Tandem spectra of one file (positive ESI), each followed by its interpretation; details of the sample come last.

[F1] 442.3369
117.0908(100) C6H13O2+
153.0536(5)
159.1562(5)
175.1325(44) C9H19O3+
233.1743(12) C12H25O4+
264.7220(6)
425.3105(25) C21H45O8+
[M+NH4]+ of C21H44O8, probably PPG (7), CC(O)COC(C)COC(C)COC(C)COC(C)COC(C)COC(C)CO. Class: Organooxygen compounds. Estimated probability 0.74. Retention 1.6 min.
Ranked candidates for C21H44O8 [M+NH4]+: PPG (7), CC(O)COC(C)COC(C)COC(C)COC(C)COC(C)COC(C)CO (0.74); CC(O)COCC(C)OCC(C)OCC(C)OCC(C)OCC(C)OCC(C)O (0.04); other (0.22)

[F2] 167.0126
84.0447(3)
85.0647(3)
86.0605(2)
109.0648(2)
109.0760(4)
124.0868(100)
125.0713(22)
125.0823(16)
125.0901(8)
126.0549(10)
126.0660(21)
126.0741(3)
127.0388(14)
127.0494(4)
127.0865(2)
No formula scored well. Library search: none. Retention 1.9 min.

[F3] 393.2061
92.0487(4) C6H6N+
116.0528(64) C5H10NS+
172.1153(100) C9H18NS+
173.1195(7)
204.0876(27) C9H18NS2+
393.2085(10) C18H37N2OS3+ (precursor)
C18H37N2OS3+; most likely C18H36N2OS3 as [M+H]+. No structure assigned. Estimated probability 0.76. Retention 2.7 min.
Ranked candidates for C18H36N2OS3 [M+H]+: CCCCN(CCCC)C(=O)SSC(=S)N(CCCC)CCCC (in silico) (0.10); CCCCN(CCCC)C(=S)S(=O)C(=S)N(CCCC)CCCC (in silico) (0.05); other (0.85)

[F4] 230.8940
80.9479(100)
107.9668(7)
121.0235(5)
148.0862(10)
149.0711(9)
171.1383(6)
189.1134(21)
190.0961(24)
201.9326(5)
No formula scored well. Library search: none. Retention 2.8 min.

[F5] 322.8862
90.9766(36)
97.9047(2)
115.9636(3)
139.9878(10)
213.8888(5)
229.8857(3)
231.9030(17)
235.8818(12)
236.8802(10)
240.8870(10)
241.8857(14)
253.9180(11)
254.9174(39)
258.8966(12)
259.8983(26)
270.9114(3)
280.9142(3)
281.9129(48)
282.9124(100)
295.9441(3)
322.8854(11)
Reads as inorganic or metal-containing ion. Estimated probability 0.65. Retention 3.0 min.

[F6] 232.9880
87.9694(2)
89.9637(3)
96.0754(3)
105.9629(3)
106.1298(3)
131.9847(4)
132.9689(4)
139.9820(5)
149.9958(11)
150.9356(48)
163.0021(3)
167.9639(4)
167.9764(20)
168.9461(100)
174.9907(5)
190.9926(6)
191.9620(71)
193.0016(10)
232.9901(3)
Reads as inorganic or metal-containing ion. Estimated probability 0.80. Retention 3.8 min.

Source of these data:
MS platform: Q Exactive
Method: C18 RP-UHPLC, Q Exactive, positive mode
Run type: blank
Repository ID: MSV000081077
